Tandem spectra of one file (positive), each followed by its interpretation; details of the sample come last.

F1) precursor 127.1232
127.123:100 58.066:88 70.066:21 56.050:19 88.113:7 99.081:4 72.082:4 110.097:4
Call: Ion C7H15N2+, likely [M+H]+ of C7H14N2; structure open. Retention 12.3 min. CE 30.
Peak formulas, by exact mass: 56.050 C3H6N+ loss of C4H9N | 58.066 C3H8N+ loss of C4H7N | 70.066 C4H8N+ loss of C3H7N | 72.082 C4H10N+ loss of C3H5N | 88.113 C5H14N+ loss of C2HN | 110.097 C7H12N+ loss of NH3 | 127.123 C7H15N2+ (precursor)

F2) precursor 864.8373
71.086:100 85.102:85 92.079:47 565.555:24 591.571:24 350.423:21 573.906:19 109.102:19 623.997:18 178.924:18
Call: Ion C55H110NO5+, likely [M+NH4]+ of C55H106O5; structure open. Retention 12.3 min. CE 30.

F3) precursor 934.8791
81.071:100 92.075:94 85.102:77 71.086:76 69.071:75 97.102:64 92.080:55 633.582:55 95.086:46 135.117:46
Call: Ion formula probably C59H116NO6+. Retention 12.3 min. CE 30.
Peak formulas, by exact mass: 69.071 C5H9+ | 71.086 C5H11+ | 81.071 C6H9+ | 85.102 C6H13+ | 95.086 C7H11+ | 97.102 C7H13+ | 135.117 C10H15+

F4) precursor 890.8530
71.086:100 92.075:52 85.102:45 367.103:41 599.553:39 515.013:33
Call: Ion formula probably C57H112NO5+. A better scan would help confirm this. Retention 12.3 min. CE 30.
Peak formulas, by exact mass: 71.086 C5H11+ | 85.102 C6H13+

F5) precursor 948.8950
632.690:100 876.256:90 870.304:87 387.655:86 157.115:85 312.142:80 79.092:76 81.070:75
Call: Ion formula probably C60H118NO6+. A better scan would help confirm this. Some main peaks are unassigned, so the spectrum may be mixed. Retention 12.4 min. CE 30.

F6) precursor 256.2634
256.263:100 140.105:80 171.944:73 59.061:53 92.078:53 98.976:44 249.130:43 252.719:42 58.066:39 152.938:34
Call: Ion formula C16H34NO+; adduct and structure open. A better scan would help confirm this. Some main peaks are unassigned, so the spectrum may be mixed. Retention 12.4 min. CE 30.

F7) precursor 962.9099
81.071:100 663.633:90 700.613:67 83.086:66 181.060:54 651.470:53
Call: Ion formula probably C61H120NO6+. Retention 12.4 min. CE 30.
Peak formulas, by exact mass: 81.071 C6H9+ | 83.086 C6H11+ | 663.633 C43H83O4+

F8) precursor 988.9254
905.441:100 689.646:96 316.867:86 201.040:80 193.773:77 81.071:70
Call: Ion formula probably C63H122NO6+. Some main peaks are unassigned, so the spectrum may be mixed. Retention 12.4 min. CE 30.

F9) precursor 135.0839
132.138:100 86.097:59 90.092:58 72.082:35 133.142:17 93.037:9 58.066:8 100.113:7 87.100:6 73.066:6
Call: By mass alone: 73.066 C4H9O+, 72.082 C4H10N+. Formula: undetermined. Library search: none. Retention 12.6 min. CE 30.

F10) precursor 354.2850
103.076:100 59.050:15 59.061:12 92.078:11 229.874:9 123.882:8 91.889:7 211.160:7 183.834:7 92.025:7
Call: Ion C17H40NO6+, likely [M+NH4]+ of C17H36O6; structure open. A better scan would help confirm this. Retention 12.6 min. CE 30.
Structure candidates for C17H36O6 [M+NH4]+, most likely first: CCCCOCCOCCOCOCCOCCOCCCC: 38% | other: 62%
Peak formulas, by exact mass: 59.050 C3H7O+ | 103.076 C5H11O2+

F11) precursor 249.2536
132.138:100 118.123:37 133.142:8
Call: By mass alone: 132.138 C7H18NO+, 118.123 C6H16NO+. Formula: undetermined. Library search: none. Retention 12.6 min. CE 30.

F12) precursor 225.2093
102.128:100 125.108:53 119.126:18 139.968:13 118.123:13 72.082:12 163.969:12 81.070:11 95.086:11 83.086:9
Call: By mass alone: 125.108 C7H13N2+, 102.128 C6H16N+. Formula: undetermined. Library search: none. Retention 12.6 min. CE 30.

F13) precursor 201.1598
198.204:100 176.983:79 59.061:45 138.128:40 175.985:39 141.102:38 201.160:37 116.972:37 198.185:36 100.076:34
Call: By mass alone: 100.076 C5H10NO+. Formula: undetermined. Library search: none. Retention 12.8 min. CE 30.

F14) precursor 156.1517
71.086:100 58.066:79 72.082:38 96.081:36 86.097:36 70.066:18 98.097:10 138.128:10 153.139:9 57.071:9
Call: By mass alone: 98.097 C6H12N+, 96.081 C6H10N+, 86.097 C5H12N+. Formula: undetermined. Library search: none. The spectrum may be mixed. Retention 12.9 min. CE 30.

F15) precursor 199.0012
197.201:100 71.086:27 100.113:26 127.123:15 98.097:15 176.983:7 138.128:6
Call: Formula: undetermined. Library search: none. The spectrum may be mixed. Retention 13.0 min. CE 30.

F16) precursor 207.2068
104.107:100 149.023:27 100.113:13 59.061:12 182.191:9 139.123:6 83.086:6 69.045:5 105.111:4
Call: Possibly a dimer of the ion at 104.107. By mass alone: 104.107 C5H14NO+. Formula: undetermined. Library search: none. Retention 13.0 min. CE 30.

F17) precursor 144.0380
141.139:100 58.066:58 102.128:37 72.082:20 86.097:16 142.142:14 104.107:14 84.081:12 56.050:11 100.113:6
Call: Formula: undetermined. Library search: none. The spectrum may be mixed. Retention 13.1 min. CE 30.

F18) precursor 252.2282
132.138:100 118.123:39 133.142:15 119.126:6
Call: By mass alone: 132.138 C7H18NO+, 118.123 C6H16NO+. Formula: undetermined. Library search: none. Retention 13.1 min. CE 30.

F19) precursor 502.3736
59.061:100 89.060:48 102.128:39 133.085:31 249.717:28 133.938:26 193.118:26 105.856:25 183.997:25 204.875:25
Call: Ion formula probably C27H52NO7+. A better scan would help confirm this. Some main peaks are unassigned, so the spectrum may be mixed. Retention 13.2 min. CE 30.

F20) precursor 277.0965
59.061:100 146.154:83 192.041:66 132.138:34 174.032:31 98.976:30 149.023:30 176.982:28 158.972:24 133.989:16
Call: Formula: undetermined. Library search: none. The spectrum may be mixed. Retention 13.4 min. CE 30.

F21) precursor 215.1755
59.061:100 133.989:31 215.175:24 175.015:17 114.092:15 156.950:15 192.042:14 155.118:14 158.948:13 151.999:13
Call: Ion C11H23N2O2+, likely [M+H]+ of C11H22N2O2; structure open. A better scan would help confirm this. The spectrum may be mixed. Retention 13.4 min. CE 30.
Peak formulas, by exact mass: 59.061 C2H7N2+ | 114.092 C6H12NO+ | 155.118 C8H15N2O+ loss of C3H8O | 215.175 C11H23N2O2+ (precursor)

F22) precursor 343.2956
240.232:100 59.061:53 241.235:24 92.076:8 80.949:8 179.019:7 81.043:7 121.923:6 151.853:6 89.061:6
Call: Ion formula C19H39N2O3+; adduct and structure open. Retention 13.4 min. CE 30.

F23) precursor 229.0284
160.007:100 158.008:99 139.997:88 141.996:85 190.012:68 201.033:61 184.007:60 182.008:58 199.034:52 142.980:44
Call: Mass differences fit CO to 201.033, CH3NO to 184.007. Formula: undetermined. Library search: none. Retention 13.4 min. CE 30.

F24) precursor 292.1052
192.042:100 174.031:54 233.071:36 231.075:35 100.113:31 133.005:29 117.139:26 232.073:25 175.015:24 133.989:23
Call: By mass alone: 117.139 C6H17N2+, 100.113 C6H14N+. Formula: undetermined. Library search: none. Retention 13.4 min. CE 30.

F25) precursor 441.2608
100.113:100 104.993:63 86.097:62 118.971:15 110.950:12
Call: By mass alone: 100.113 C6H14N+, 86.097 C5H12N+. Formula: undetermined. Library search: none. Retention 13.5 min. CE 30.

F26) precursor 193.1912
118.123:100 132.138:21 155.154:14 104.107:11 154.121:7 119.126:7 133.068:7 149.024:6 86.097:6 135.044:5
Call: By mass alone: 132.138 C7H18NO+, 118.123 C6H16NO+, 104.107 C5H14NO+. Formula: undetermined. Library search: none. Retention 13.5 min. CE 30.

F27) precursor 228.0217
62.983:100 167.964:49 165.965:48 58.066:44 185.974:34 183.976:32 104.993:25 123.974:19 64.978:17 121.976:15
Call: Reads as inorganic or metal-containing ion. Retention 13.5 min. CE 30.

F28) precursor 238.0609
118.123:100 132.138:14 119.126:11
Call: Formula: undetermined. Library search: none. Retention 13.5 min. CE 30.

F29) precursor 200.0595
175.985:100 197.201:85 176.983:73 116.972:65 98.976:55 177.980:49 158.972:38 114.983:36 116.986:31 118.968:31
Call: Formula: undetermined. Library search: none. The spectrum may be mixed. Retention 13.5 min. CE 30.

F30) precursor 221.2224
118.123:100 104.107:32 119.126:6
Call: By mass alone: 118.123 C6H16NO+, 104.107 C5H14NO+. Formula: undetermined. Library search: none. Retention 13.5 min. CE 30.

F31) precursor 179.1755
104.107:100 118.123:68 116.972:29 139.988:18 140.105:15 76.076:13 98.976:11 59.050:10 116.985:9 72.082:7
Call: Ion formula probably C8H23N2O2+. Another ion of the same compound would help confirm this. Retention 13.5 min. CE 30.
Peak formulas, by exact mass: 59.050 C3H7O+ | 72.082 C4H10N+ | 76.076 C3H10NO+ | 104.107 C5H14NO+ loss of C3H9NO | 118.123 C6H16NO+ loss of C2H7NO

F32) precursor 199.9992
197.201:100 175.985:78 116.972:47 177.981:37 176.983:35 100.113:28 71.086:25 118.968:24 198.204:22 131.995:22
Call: Reads as inorganic or metal-containing ion. A better scan would help confirm this. The spectrum may be mixed. Retention 13.5 min. CE 30.

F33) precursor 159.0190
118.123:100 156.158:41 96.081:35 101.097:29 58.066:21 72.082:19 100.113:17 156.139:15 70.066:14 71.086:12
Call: Formula: undetermined. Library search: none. Retention 13.6 min. CE 30.

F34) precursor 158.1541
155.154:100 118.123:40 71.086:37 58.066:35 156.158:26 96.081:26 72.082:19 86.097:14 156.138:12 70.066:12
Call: Ion C9H20NO+, likely [M+H]+ of C9H19NO; structure open. Retention 13.6 min. CE 30.
Peak formulas, by exact mass: 58.066 C3H8N+ | 70.066 C4H8N+ loss of C5H12O | 71.086 C5H11+ loss of C4H9NO | 72.082 C4H10N+ loss of C5H10O | 86.097 C5H12N+ loss of C4H8O | 96.081 C6H10N+ loss of C3H10O | 118.123 C6H16NO+ loss of C3H4

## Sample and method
Species: Homo sapiens
Instrument: Thermo Q Exactive Orbitrap
Genotype: IFITM3 overexpression
Strain: K562
Material: cultured cells
Run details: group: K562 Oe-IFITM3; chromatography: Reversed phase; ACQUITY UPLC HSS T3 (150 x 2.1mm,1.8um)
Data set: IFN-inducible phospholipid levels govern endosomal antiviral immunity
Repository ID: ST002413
